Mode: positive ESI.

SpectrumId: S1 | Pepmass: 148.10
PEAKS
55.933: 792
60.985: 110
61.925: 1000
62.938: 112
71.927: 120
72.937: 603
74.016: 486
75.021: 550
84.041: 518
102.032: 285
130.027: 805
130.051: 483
Reads as inorganic or metal-containing ion. This scan alone may not settle the call. Confidence 0.78. Retention time: 141 s.

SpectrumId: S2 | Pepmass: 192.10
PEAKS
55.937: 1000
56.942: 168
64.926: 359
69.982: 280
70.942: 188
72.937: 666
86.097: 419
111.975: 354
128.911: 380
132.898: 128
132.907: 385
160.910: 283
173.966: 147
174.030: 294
Reads as inorganic or metal-containing ion. This scan alone may not settle the call. Confidence 0.78. Retention time: 141 s.

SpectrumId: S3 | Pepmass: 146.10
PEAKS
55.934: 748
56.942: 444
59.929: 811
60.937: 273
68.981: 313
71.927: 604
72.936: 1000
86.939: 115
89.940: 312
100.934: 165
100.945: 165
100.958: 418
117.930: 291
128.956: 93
Reads as inorganic or metal-containing ion. Confidence 0.80. Retention time: 141 s.

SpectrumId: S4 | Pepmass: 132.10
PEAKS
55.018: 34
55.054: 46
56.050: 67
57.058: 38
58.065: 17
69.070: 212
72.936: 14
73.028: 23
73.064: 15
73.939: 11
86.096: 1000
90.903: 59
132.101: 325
Unknown. Retention time: 141 s.

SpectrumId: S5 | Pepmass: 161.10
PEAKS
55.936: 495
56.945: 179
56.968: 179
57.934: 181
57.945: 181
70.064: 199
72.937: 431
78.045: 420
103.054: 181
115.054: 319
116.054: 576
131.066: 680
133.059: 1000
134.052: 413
Reads as inorganic or metal-containing ion. This scan alone may not settle the call. Confidence 0.78. Retention time: 142 s.

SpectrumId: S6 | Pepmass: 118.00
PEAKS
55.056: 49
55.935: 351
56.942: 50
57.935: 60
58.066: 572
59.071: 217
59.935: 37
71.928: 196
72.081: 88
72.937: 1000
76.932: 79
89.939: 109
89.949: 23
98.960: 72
Reads as inorganic or metal-containing ion. Confidence 0.80. Retention time: 142 s.

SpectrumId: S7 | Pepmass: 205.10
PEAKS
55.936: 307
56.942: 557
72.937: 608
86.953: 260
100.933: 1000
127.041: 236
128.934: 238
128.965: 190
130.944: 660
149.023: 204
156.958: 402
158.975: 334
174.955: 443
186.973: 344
Reads as inorganic or metal-containing ion. This scan alone may not settle the call. Confidence 0.78. Retention time: 142 s.

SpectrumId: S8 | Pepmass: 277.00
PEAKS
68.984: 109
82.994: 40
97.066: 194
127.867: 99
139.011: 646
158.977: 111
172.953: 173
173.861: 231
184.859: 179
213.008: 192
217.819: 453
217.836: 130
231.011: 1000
Reads as inorganic or metal-containing ion. This scan alone may not settle the call. Confidence 0.78. Retention time: 142 s.

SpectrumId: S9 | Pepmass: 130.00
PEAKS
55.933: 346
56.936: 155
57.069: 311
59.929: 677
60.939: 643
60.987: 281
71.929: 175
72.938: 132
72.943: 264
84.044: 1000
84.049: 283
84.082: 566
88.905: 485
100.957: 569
Reads as inorganic or metal-containing ion. Confidence 0.80. Retention time: 142 s.

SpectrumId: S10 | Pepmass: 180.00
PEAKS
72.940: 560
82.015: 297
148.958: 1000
Reads as inorganic or metal-containing ion. This scan alone may not settle the call. Confidence 0.78. Retention time: 142 s.

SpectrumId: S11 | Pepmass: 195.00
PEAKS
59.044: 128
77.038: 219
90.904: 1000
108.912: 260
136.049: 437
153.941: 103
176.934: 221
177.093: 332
Reads as inorganic or metal-containing ion. This scan alone may not settle the call. Confidence 0.78. Retention time: 142 s.

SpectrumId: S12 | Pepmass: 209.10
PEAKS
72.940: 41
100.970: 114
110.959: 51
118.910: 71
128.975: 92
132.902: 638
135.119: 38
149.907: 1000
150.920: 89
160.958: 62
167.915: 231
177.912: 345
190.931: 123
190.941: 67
Reads as inorganic or metal-containing ion. Confidence 0.80. Retention time: 142 s.

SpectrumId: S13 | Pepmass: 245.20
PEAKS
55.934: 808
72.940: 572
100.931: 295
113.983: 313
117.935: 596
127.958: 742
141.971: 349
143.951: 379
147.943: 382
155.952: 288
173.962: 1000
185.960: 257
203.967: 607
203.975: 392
Reads as inorganic or metal-containing ion. Confidence 0.80. Retention time: 142 s.

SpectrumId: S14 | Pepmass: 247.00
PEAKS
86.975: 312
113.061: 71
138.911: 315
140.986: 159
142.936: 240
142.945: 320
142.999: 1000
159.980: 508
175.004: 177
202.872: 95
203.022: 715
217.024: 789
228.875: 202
Reads as inorganic or metal-containing ion. This scan alone may not settle the call. Confidence 0.78. Retention time: 143 s.

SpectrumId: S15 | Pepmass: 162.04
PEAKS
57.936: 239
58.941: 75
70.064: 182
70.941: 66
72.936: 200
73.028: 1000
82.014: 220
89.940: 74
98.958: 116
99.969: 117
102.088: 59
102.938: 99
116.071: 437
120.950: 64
No annotation. Retention time: 143 s.

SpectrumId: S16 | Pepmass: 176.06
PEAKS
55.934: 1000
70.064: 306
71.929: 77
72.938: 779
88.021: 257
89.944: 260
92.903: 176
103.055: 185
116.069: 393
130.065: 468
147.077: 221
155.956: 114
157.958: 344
Reads as inorganic or metal-containing ion. This scan alone may not settle the call. Confidence 0.78. Retention time: 143 s.

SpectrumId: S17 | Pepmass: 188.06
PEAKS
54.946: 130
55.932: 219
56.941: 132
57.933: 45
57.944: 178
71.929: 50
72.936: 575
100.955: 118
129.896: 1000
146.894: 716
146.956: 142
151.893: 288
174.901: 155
Reads as inorganic or metal-containing ion. Confidence 0.80. Retention time: 143 s.

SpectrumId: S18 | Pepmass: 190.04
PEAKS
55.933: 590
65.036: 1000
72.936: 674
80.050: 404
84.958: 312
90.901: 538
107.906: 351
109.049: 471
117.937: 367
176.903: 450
Reads as inorganic or metal-containing ion. This scan alone may not settle the call. Confidence 0.78. Retention time: 143 s.

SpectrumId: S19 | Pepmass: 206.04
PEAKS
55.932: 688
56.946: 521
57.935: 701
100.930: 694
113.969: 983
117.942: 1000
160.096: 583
Reads as inorganic or metal-containing ion. This scan alone may not settle the call. Confidence 0.78. Retention time: 143 s.

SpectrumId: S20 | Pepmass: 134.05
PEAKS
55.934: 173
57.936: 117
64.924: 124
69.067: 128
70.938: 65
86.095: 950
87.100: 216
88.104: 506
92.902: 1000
Reads as inorganic or metal-containing ion. This scan alone may not settle the call. Confidence 0.78. Retention time: 143 s.

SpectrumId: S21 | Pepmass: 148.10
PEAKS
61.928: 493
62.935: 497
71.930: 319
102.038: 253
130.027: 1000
Reads as inorganic or metal-containing ion. This scan alone may not settle the call. Confidence 0.78. Retention time: 143 s.

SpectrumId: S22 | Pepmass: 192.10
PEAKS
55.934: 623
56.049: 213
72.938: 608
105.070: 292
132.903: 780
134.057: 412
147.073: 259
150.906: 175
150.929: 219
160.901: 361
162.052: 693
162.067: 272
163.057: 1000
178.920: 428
Reads as inorganic or metal-containing ion. This scan alone may not settle the call. Confidence 0.78. Retention time: 144 s.

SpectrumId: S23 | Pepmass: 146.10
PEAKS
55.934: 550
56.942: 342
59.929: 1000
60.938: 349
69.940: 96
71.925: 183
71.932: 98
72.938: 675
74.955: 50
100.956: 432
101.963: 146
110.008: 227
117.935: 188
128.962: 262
Reads as inorganic or metal-containing ion. Confidence 0.80. Retention time: 144 s.

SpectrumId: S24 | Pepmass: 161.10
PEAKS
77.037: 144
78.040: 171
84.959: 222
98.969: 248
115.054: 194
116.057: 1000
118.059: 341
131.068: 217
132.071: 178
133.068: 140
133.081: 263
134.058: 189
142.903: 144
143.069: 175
Reads as inorganic or metal-containing ion. This scan alone may not settle the call. Confidence 0.78. Retention time: 144 s.

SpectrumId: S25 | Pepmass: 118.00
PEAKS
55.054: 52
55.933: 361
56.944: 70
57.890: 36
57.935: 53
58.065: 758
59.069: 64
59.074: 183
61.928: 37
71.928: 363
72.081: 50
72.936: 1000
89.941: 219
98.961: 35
Reads as inorganic or metal-containing ion. Confidence 0.80. Retention time: 144 s.

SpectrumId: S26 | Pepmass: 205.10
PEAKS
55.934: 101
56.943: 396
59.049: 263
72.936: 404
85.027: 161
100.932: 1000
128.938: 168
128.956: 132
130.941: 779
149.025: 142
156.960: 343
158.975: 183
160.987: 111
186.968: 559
Reads as inorganic or metal-containing ion. This scan alone may not settle the call. Confidence 0.78. Retention time: 144 s.

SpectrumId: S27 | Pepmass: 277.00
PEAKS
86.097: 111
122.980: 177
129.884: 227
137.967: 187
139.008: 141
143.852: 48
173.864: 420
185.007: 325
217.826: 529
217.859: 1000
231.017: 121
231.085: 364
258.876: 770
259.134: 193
Reads as inorganic or metal-containing ion. This scan alone may not settle the call. Confidence 0.78. Retention time: 144 s.

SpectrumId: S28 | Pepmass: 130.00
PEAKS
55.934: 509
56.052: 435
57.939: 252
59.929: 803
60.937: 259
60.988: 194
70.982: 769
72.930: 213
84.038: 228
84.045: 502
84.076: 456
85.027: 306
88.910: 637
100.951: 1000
Reads as inorganic or metal-containing ion. This scan alone may not settle the call. Confidence 0.78. Retention time: 144 s.

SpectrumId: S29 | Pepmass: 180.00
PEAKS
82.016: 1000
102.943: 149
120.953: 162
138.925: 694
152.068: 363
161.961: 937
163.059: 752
Reads as inorganic or metal-containing ion. This scan alone may not settle the call. Confidence 0.78. Retention time: 145 s.

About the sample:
Source: Mus musculus
Mass spectrometer: ABI Sciex 5600 TripleTOF
Material: serum
Treatment: PCB126
Genotype: wild type
Data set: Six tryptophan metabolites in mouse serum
